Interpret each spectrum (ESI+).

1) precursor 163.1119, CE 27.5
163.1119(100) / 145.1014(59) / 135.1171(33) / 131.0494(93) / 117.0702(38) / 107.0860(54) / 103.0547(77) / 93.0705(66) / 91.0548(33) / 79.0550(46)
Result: The ion is C11H15O+. Estimated probability 1.00.
Peak formulas, by exact mass: 163.1119 C11H15O+ (precursor) | 145.1014 C11H13+ loss of H2O | 135.1171 C10H15+ loss of CO | 117.0702 C9H9+ loss of C2H6O | 107.0860 C8H11+ loss of C3H4O | 103.0547 C8H7+ loss of C3H8O | 93.0705 C7H9+ loss of C4H6O | 91.0548 C7H7+ loss of C4H8O | 79.0550 C6H7+ loss of C5H8O
Candidates for C11H16O2 [M+H-H2O]+, with the chance of each: Dihydroactinidiolide, CC1(C)CCCC2(C)OC(=O)C=C12 (4%) | 3-hydroxy-3,7-dimethyl-2,3a,4,7a-tetrahydro-1H-inden-5-one, CC1=CC(=O)CC2C1CCC2(C)O (4%) | CCC(O)C=CC=CC=CC(C)=O (in silico) (3%) | none of these (89%)

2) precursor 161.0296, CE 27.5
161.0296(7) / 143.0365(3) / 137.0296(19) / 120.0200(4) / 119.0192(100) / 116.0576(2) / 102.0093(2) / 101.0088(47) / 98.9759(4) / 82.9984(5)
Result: Likely magnesium adduct ion: MgC4H9O5+. Estimated probability 0.83.

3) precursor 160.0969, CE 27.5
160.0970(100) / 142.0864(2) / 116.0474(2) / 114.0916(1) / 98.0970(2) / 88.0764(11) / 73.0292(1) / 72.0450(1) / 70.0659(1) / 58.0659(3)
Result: Likely Betonicine, C[N+]1(C)CC(O)CC1C(=O)[O-] (C7H13NO3, [M+H]+). Estimated probability 0.79.
Peak formulas, by exact mass: 160.0970 C7H14NO3+ (precursor) | 142.0864 C7H12NO2+ loss of H2O | 114.0916 C6H12NO+ loss of CH2O2 | 98.0970 C6H12N+ loss of CH2O3 | 88.0764 C4H10NO+ loss of C3H4O2 | 73.0292 C3H5O2+ loss of C4H9NO | 72.0450 C3H6NO+ loss of C4H8O2 | 70.0659 C4H8N+ pyrrolinium (proline/pyrrolidine immonium) | 58.0659 C3H8N+ dimethyliminium
Candidates, with the chance of each: Betonicine, C[N+]1(C)CC(O)CC1C(=O)[O-] as [M+H]+ (79%) | 4-methyl-1,4-oxazepane-6-carboxylic acid, CN1CCOCC(C(=O)O)C1 as [M+H]+ (5%) | 4-hydroxy-1,1-dimethyl-3-pyrrolidin-1-iumcarboxylic acid, C[N+]1(C)CC(O)C(C(=O)O)C1 as [M]+ (4%) | none of these (12%)

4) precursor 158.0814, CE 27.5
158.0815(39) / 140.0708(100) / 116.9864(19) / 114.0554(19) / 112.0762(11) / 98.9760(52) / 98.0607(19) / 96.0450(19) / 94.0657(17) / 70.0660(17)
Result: C7H12NO3+; most likely C7H11NO3 as [M+H]+. No structure assigned. Estimated probability 0.76.
Peak formulas, by exact mass: 158.0815 C7H12NO3+ (precursor) | 140.0708 C7H10NO2+ loss of H2O | 114.0554 C5H8NO2+ loss of C2H4O | 112.0762 C6H10NO+ loss of CH2O2 | 98.0607 C5H8NO+ loss of C2H4O2 | 96.0450 C5H6NO+ loss of C2H6O2 | 94.0657 C6H8N+ loss of CH2O2 + H2O | 70.0660 C4H8N+ loss of C3H4O3

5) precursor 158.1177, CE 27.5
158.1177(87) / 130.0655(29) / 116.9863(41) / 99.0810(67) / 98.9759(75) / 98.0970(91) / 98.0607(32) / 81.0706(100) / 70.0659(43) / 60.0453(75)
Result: C8H16NO2+; most likely C8H15NO2 as [M+H]+. No structure assigned. Estimated probability 0.87.
Peak formulas, by exact mass: 158.1177 C8H16NO2+ (precursor) | 99.0810 C6H11O+ loss of C2H5NO | 98.0970 C6H12N+ loss of C2H4O2 | 98.0607 C5H8NO+ loss of C3H8O | 81.0706 C6H9+ loss of C2H7NO2 | 70.0659 C4H8N+ loss of C4H8O2 | 60.0453 C2H6NO+ loss of C6H10O

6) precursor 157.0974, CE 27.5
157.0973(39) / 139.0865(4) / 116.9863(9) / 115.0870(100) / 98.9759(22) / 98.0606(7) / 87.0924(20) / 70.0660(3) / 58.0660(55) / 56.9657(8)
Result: C7H13N2O2+; most likely C7H12N2O2 as [M+H]+. No structure assigned. Estimated probability 0.88.
Peak formulas, by exact mass: 157.0973 C7H13N2O2+ (precursor) | 115.0870 C5H11N2O+ loss of C2H2O | 98.0606 C5H8NO+ loss of C2H5NO | 87.0924 C4H11N2+ loss of C3H2O2 | 58.0660 C3H8N+ loss of C4H5NO2
Candidates for C7H12N2O2 [M+H]+, with the chance of each: N-(4-methyl-2-oxopyrrolidin-3-yl)acetamide, CC(=O)NC1C(=O)NCC1C (25%) | N-(1-methyl-2-oxopyrrolidin-3-yl)acetamide, CC(=O)NC1CCN(C)C1=O (7%) | CC(=O)N(C)C1CCNC1=O (in silico) (5%) | N-(1,2-dimethyl-4-oxoazetidin-3-yl)acetamide, CC(=O)NC1C(=O)N(C)C1C (4%) | none of these (59%)

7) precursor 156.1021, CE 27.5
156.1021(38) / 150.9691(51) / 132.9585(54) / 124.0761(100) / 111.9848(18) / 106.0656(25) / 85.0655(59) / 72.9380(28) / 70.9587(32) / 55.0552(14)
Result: C8H14NO2+; most likely C8H13NO2 as [M+H]+. No structure assigned. Estimated probability 0.87.
Peak formulas, by exact mass: 156.1021 C8H14NO2+ (precursor) | 124.0761 C7H10NO+ loss of CH4O | 106.0656 C7H8N+ loss of CH6O2 | 85.0655 C5H9O+ loss of C3H5NO | 55.0552 C4H7+ loss of C4H7NO2

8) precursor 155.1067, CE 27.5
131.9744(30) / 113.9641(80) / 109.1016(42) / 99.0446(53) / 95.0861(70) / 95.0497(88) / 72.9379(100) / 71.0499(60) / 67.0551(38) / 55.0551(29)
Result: C9H15O2+; most likely C9H14O2 as [M+H]+. No structure assigned. Estimated probability 0.86.
Peak formulas, by exact mass: 109.1016 C8H13+ loss of CH2O2 | 99.0446 C5H7O2+ loss of C4H8 | 95.0861 C7H11+ loss of C2H4O2 | 95.0497 C6H7O+ loss of C3H8O | 71.0499 C4H7O+ loss of C5H8O | 67.0551 C5H7+ loss of C4H8O2 | 55.0551 C4H7+ loss of C5H8O2

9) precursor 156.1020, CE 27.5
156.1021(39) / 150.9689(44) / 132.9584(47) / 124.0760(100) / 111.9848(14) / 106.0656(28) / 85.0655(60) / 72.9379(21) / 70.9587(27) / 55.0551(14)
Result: C8H14NO2+; most likely C8H13NO2 as [M+H]+. No structure assigned. Estimated probability 0.87.
Peak formulas, by exact mass: 156.1021 C8H14NO2+ (precursor) | 124.0760 C7H10NO+ loss of CH4O | 106.0656 C7H8N+ loss of CH6O2 | 85.0655 C5H9O+ loss of C3H5NO | 55.0551 C4H7+ loss of C4H7NO2

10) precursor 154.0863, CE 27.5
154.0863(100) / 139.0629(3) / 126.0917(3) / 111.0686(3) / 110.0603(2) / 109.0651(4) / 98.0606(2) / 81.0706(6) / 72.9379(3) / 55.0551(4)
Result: C8H12NO2+; most likely C8H11NO2 as [M+H]+. No structure assigned. Estimated probability 0.85.
Peak formulas, by exact mass: 154.0863 C8H12NO2+ (precursor) | 139.0629 C7H9NO2+• | 126.0917 C7H12NO+ loss of CO | 110.0603 C6H8NO+ loss of C2H4O | 109.0651 C7H9O+ loss of CH3NO | 98.0606 C5H8NO+ loss of C3H4O | 81.0706 C6H9+ loss of C2H3NO2 | 55.0551 C4H7+ loss of C4H5NO2

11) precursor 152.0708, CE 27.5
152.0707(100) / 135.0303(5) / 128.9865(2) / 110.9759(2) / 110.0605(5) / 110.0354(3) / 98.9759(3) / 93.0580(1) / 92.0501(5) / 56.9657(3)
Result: C8H10NO2+; most likely C8H9NO2 as [M+H]+. No structure assigned.

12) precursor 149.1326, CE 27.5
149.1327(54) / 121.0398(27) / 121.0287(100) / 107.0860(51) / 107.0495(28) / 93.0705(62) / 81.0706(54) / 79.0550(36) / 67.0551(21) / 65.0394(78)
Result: The ion is C11H17+. Estimated probability 1.00.
Peak formulas, by exact mass: 149.1327 C11H17+ (precursor) | 107.0860 C8H11+ loss of C3H6 | 93.0705 C7H9+ loss of C4H8 | 81.0706 C6H9+ loss of C5H8 | 79.0550 C6H7+ loss of C5H10 | 67.0551 C5H7+ loss of C6H10 | 65.0394 C5H5+ loss of C6H12

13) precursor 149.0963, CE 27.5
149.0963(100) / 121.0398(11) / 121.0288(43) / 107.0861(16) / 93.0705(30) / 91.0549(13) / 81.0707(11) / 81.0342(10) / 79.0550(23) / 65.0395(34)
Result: The ion is C10H13O+. Estimated probability 1.00.
Peak formulas, by exact mass: 149.0963 C10H13O+ (precursor) | 107.0861 C8H11+ loss of C2H2O | 93.0705 C7H9+ loss of C3H4O | 91.0549 C7H7+ loss of C3H6O | 81.0707 C6H9+ loss of C4H4O | 81.0342 C5H5O+ loss of C5H8 | 79.0550 C6H7+ loss of C4H6O | 65.0395 C5H5+ loss of C5H8O

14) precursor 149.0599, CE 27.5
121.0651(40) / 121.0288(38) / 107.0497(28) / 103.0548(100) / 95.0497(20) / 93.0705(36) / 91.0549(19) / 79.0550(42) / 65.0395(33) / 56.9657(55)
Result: C9H9O2+; most likely C9H8O2 as [M+H]+. No structure assigned. Estimated probability 0.72.
Peak formulas, by exact mass: 121.0651 C8H9O+ loss of CO | 121.0288 C7H5O2+ loss of C2H4 | 107.0497 C7H7O+ loss of C2H2O | 103.0548 C8H7+ loss of CH2O2 | 95.0497 C6H7O+ loss of C3H2O | 93.0705 C7H9+ loss of C2O2 | 91.0549 C7H7+ loss of C2H2O2 | 79.0550 C6H7+ loss of C3H2O2 | 65.0395 C5H5+ loss of C4H4O2

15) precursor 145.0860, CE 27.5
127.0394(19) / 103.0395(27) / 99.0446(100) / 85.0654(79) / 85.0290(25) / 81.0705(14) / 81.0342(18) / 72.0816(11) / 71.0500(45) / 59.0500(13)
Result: C7H13O3+; most likely C7H12O3 as [M+H]+. No structure assigned. Estimated probability 0.86.
Peak formulas, by exact mass: 103.0395 C4H7O3+ loss of C3H6 | 99.0446 C5H7O2+ loss of C2H6O | 85.0654 C5H9O+ loss of C2H4O2 | 85.0290 C4H5O2+ loss of C3H8O | 81.0705 C6H9+ loss of CH2O2 + H2O | 81.0342 C5H5O+ loss of C2H8O2 | 71.0500 C4H7O+ loss of C3H6O2 | 59.0500 C3H7O+ loss of C4H6O2

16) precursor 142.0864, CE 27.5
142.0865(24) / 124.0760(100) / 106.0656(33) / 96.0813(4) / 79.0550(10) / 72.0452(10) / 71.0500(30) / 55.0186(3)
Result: C7H12NO2+; most likely C7H11NO2 as [M+H]+. No structure assigned. Estimated probability 0.75.
Peak formulas, by exact mass: 142.0865 C7H12NO2+ (precursor) | 124.0760 C7H10NO+ loss of H2O | 106.0656 C7H8N+ loss of 2 H2O | 96.0813 C6H10N+ loss of CH2O2 | 79.0550 C6H7+ loss of CH5NO2 | 72.0452 C3H6NO+ loss of C4H6O | 71.0500 C4H7O+ loss of C3H5NO

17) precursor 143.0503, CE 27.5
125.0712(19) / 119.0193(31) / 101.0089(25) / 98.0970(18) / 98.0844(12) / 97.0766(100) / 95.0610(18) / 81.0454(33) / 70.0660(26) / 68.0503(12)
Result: Fragments with one fitting formula: 97.0766 C5H9N2+, 95.0610 C5H7N2+, 81.0454 C4H5N2+.

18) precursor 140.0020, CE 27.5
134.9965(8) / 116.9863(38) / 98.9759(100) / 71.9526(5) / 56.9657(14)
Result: Reads as inorganic or metal-containing ion. Estimated probability 0.80.

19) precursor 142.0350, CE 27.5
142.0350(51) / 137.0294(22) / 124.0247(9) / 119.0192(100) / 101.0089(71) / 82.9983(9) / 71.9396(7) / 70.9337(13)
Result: Likely magnesium adduct ion: MgC4H8NO3+. Estimated probability 0.95.

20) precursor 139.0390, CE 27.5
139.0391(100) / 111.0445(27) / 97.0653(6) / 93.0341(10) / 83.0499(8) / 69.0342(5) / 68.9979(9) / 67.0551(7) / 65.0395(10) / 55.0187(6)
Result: C7H7O3+; most likely C7H6O3 as [M+H]+. No structure assigned. Estimated probability 0.84.
Peak formulas, by exact mass: 139.0391 C7H7O3+ (precursor) | 111.0445 C6H7O2+ loss of CO | 93.0341 C6H5O+ loss of CH2O2 | 83.0499 C5H7O+ loss of C2O2 | 69.0342 C4H5O+ loss of C3H2O2 | 68.9979 C3HO2+ loss of C4H6O | 67.0551 C5H7+ loss of C2O3 | 65.0395 C5H5+ loss of C2H2O3 | 55.0187 C3H3O+ loss of C4H4O2
Candidates for C7H6O3 [M+H]+, with the chance of each: 3,6-dihydroxycyclohepta-2,4,6-trien-1-one, O=c1cc(O)ccc(O)c1 (13%) | 6-methyl-4-oxopyran-2-carbaldehyde, Cc1cc(=O)cc(C=O)o1 (10%) | 2-ethenyl-3-hydroxypyran-4-one, C=Cc1occc(=O)c1O (6%) | 3-ethenyl-4-hydroxypyran-2-one, C=Cc1c(O)ccoc1=O (4%) | none of these (67%)

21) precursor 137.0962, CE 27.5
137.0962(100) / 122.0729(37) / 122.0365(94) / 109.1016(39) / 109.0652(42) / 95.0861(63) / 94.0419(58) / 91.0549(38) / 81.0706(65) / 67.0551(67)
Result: The ion is C9H13O+. Estimated probability 1.00.
Peak formulas, by exact mass: 137.0962 C9H13O+ (precursor) | 122.0729 C8H10O+• | 109.1016 C8H13+ loss of CO | 109.0652 C7H9O+ loss of C2H4 | 95.0861 C7H11+ loss of C2H2O | 94.0419 C6H6O+• | 91.0549 C7H7+ loss of C2H6O | 81.0706 C6H9+ loss of C3H4O | 67.0551 C5H7+ loss of C4H6O

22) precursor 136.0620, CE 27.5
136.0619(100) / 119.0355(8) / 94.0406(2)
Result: The ion is C5H6N5+. Estimated probability 1.00.
Peak formulas, by exact mass: 136.0619 C5H6N5+ (precursor) | 119.0355 C5H3N4+ loss of NH3 | 94.0406 C4H4N3+ loss of CH2N2

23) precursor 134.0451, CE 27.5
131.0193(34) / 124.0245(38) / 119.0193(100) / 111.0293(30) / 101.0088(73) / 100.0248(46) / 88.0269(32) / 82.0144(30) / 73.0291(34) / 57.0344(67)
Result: Fragments with one fitting formula: 73.0291 C3H5O2+.

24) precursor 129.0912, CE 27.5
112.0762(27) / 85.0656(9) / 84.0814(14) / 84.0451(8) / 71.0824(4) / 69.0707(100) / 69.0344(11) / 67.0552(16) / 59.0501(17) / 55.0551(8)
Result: Losses from the precursor: C2H4O2 to 69.0707. Fragments with one fitting formula: 84.0814 C5H10N+, 84.0451 C4H6NO+.

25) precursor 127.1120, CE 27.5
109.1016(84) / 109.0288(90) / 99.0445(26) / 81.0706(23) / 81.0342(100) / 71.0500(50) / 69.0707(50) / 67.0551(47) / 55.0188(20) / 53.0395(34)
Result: The ion is C8H15O+. Estimated probability 1.00.
Peak formulas, by exact mass: 109.1016 C8H13+ loss of H2O | 81.0706 C6H9+ loss of C2H6O | 71.0500 C4H7O+ loss of C4H8 | 69.0707 C5H9+ loss of C3H6O | 67.0551 C5H7+ loss of C3H8O | 55.0188 C3H3O+ loss of C5H12 | 53.0395 C4H5+ loss of C4H10O

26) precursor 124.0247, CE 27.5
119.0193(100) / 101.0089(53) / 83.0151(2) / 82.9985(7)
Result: Likely magnesium adduct ion: MgC4H6NO2+. Estimated probability 0.91.

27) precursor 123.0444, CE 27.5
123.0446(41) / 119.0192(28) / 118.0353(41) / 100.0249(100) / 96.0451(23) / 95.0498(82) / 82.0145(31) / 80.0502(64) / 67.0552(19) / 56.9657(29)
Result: The ion is C7H7O2+.

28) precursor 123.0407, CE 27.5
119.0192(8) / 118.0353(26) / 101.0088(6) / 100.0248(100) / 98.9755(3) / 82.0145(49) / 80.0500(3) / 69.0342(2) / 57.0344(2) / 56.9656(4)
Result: Likely magnesium adduct ion: MgC4H7N2O+. Estimated probability 0.82.

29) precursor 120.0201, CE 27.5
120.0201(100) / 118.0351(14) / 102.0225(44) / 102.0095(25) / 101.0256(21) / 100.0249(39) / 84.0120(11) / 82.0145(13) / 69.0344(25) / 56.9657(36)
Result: Losses from the precursor: H2O to 102.0095.

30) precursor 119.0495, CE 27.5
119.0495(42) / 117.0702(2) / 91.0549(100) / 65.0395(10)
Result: The ion is C8H7O+. Estimated probability 1.00.
Peak formulas, by exact mass: 119.0495 C8H7O+ (precursor) | 91.0549 C7H7+ loss of CO | 65.0395 C5H5+ loss of C3H2O
Candidates, with the chance of each: Phenylacetic acid, O=C(O)Cc1ccccc1 as [M+H-H2O]+ (30%) | 4-ethenylidenecyclohexa-2,5-dien-1-one, C=C=C1C=CC(=O)C=C1 as [M+H]+ (4%) | none of these (66%)

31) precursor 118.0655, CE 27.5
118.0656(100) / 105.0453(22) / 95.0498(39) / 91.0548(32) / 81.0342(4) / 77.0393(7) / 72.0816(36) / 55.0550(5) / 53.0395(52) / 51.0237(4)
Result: Ion formula probably C8H8N+.

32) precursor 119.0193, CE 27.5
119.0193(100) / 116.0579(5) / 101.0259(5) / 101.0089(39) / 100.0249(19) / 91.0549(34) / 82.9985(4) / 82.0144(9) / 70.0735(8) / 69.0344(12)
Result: Losses from the precursor: H2O to 101.0089, 2 H2O to 82.9985.

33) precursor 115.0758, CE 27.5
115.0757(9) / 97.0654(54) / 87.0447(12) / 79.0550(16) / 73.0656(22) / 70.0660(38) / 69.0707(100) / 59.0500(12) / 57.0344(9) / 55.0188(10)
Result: Losses from the precursor: H2O to 97.0654, 2 H2O to 79.0550, C2H2O to 73.0656, CH2O2 to 69.0707. Fragments with one fitting formula: 97.0654 C6H9O+, 87.0447 C4H7O2+.

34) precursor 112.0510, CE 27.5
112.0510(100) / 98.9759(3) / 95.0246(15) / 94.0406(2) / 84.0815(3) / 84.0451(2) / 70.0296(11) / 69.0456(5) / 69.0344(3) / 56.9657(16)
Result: C4H6N3O+; most likely C4H5N3O as [M+H]+. No structure assigned. Estimated probability 0.94.
Peak formulas, by exact mass: 112.0510 C4H6N3O+ (precursor) | 95.0246 C4H3N2O+ loss of NH3 | 94.0406 C4H4N3+ loss of H2O | 70.0296 C3H4NO+ loss of CH2N2 | 69.0456 C3H5N2+ loss of HNCO
Candidates for C4H5N3O [M+H]+, with the chance of each: Isocytosine, Nc1nc(=O)cc[nH]1 (10%) | Cytosine, N=c1ccnc(O)[nH]1 (9%) | none of these (81%)

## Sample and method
Source given for the study: Robinia pseudoacacia
Instrument: Q Exactive
Study: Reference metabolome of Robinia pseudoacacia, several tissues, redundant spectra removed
